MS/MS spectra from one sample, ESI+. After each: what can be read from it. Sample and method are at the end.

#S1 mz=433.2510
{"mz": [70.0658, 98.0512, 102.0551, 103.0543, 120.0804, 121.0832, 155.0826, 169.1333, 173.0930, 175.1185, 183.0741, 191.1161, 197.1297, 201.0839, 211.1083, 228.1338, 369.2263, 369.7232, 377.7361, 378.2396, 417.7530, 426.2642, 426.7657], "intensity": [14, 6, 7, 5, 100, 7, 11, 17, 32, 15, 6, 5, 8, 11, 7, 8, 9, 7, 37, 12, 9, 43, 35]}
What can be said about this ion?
Fragments with one fitting formula: 120.0804 C8H10N+, 103.0543 C8H7+, 102.0551 C4H8NO2+, 70.0658 C4H8N+. No formula scored well. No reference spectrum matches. RT = 3.6 min

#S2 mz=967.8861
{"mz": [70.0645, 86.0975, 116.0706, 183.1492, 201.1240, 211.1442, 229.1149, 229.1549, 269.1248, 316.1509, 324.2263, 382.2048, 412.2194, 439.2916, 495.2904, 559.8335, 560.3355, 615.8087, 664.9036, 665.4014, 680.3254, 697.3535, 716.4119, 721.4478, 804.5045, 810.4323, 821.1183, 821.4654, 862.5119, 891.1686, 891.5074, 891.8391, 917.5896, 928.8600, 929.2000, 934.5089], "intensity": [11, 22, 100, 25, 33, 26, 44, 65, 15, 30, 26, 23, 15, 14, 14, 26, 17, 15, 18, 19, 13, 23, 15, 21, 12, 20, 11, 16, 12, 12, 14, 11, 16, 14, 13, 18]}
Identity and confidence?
Fragments with one fitting formula: 116.0706 C5H10NO2+, 70.0645 C4H8N+. No formula scored well. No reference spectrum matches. RT = 5.9 min

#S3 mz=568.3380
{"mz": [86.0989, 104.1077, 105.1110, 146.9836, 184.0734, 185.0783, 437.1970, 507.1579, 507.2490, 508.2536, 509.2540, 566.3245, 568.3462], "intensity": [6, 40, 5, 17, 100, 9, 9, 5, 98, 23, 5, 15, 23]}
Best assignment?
Probably LPC 22:6, C30H50NO7P, as [M+H]+. RT = 6.8 min.
Fragment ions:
- 104.1077 C5H14NO+
- 146.9836 C4H4O4P+
- 184.0734 C5H15NO4P+
- 568.3462 precursor

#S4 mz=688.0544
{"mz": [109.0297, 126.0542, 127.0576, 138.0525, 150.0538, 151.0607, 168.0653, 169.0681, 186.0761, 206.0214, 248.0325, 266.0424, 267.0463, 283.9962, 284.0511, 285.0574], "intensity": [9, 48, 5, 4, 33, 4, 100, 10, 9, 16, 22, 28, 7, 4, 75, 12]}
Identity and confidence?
Tentatively CC(=O)NC1C(OP(=O)(O)OP(=O)(O)OCC2OC(n3ccc(=O)[nH]c3=O)C(O)C2O)OC(COP(=O)(O)O)C(O)C1O (C17H28N3O20P3, [M+H]+). Class: Pyrimidine nucleotides. RT = 0.4 min.
Fragment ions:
- 126.0542 C6H8NO2+
- 151.0607 C5H11O5+
- 168.0653 C8H10NO3+
- 186.0761 C8H12NO4+
- 206.0214 C6H9NO5P+
- 248.0325 C8H11NO6P+
- 266.0424 C8H13NO7P+
- 283.9962 C10H7NO7P+
Chance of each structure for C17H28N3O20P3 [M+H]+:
- 0.54 CC(=O)NC1C(OP(=O)(O)OP(=O)(O)OCC2OC(n3ccc(=O)[nH]c3=O)C(O)C2O)OC(COP(=O)(O)O)C(O)C1O
- 0.06 CC(=O)NC1C(OP(=O)(O)OP(=O)(O)OCC2OC(n3ccc(=O)[nH]c3=O)C(O)C2O)OC(CO)C(O)C1OP(=O)(O)O
- 0.40 other

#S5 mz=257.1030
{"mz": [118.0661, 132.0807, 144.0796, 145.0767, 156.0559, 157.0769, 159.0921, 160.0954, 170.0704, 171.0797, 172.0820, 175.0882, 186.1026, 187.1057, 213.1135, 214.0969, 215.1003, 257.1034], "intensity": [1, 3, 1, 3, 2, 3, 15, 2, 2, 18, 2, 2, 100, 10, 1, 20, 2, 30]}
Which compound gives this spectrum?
Likely Lumiflavin, Cc1cc2nc3c(O)nc(=O)nc-3n(C)c2cc1C (C13H12N4O2, [M+H]+). Class: Pteridines and derivatives. RT = 3.6 min.
Fragment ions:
- 159.0921 C10H11N2+ (C3H2N2O2 lost)
- 186.1026 C11H12N3+ (C2HNO2 lost)
- 214.0969 C12H12N3O+ (HNCO lost)
- 257.1034 precursor
Chance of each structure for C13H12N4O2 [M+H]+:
- 0.80 Lumiflavin, Cc1cc2nc3c(O)nc(=O)nc-3n(C)c2cc1C
- 0.20 other

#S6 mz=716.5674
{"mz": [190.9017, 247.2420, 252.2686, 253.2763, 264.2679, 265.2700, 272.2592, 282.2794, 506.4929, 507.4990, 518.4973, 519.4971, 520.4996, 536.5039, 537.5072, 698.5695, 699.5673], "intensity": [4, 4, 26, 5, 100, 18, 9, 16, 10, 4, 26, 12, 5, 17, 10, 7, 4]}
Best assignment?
Probably HexCer 34:1;O3, C40H77NO9, as [M+H]+. RT = 10.3 min.
Fragment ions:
- 247.2420 C18H31+
- 252.2686 C17H34N+
- 264.2679 C18H34N+
- 272.2592 C16H34NO2+
- 282.2794 C18H36NO+
- 506.4929 C33H64NO2+
- 536.5039 C34H66NO3+

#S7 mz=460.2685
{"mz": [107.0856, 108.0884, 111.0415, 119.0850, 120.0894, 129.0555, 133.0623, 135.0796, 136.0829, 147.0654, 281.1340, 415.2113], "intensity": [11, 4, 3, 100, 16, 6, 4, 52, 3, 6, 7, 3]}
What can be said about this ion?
Fragments with one fitting formula: 147.0654 C6H11O4+, 119.0850 C9H11+, 107.0856 C8H11+. No formula scored well. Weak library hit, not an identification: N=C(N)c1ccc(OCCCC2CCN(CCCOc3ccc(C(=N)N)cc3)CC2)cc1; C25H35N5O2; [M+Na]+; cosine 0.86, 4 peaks. RT = 6.3 min

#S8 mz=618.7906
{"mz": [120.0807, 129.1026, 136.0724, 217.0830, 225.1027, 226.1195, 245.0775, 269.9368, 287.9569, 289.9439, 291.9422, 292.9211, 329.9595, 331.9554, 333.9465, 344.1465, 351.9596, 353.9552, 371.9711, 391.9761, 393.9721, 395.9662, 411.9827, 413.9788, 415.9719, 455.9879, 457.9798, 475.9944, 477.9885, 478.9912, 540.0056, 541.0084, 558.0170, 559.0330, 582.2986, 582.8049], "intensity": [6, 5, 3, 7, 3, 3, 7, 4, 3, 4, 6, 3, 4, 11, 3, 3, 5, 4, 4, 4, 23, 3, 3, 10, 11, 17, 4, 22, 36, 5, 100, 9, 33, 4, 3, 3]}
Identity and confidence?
Fragments with one fitting formula: 129.1026 C6H13N2O+, 120.0807 C8H10N+. No formula scored well. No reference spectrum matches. RT = 3.7 min

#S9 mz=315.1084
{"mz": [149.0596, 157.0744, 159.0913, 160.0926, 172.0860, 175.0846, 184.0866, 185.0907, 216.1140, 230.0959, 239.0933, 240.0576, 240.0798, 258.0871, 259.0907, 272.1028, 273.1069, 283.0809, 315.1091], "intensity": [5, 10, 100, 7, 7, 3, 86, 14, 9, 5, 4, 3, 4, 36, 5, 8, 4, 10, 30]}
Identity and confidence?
Ion formula probably C15H15N4O4+. RT = 3.9 min.
Fragment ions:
- 149.0596 C9H9O2+
- 159.0913 C10H11N2+
- 172.0860 C10H10N3+
- 184.0866 C11H10N3+
- 216.1140 C12H14N3O+ (C3HNO3 lost)
- 258.0871 C13H12N3O3+ (C2H3NO lost)
- 272.1028 C14H14N3O3+ (HNCO lost)
- 315.1091 precursor
Chance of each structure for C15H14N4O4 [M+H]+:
- 0.11 COC(=O)Cn1c2nc(=O)[nH]c(=O)c-2nc2cc(C)c(C)cc21 (in silico)
- 0.03 Cc1cc2nc3c(=O)n(CC(=O)O)c(=O)nc-3n(C)c2cc1C
- 0.86 other

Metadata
Source given for the study: food metagenome
MS platform: maXis
Study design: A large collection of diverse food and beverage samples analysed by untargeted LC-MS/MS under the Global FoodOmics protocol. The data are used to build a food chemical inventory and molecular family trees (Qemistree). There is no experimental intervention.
Material: egg white, soft boiled, cooked
Method: dilution 5x
Title: GFOP - subsets - Qemistree
Tags: food, global foodomics
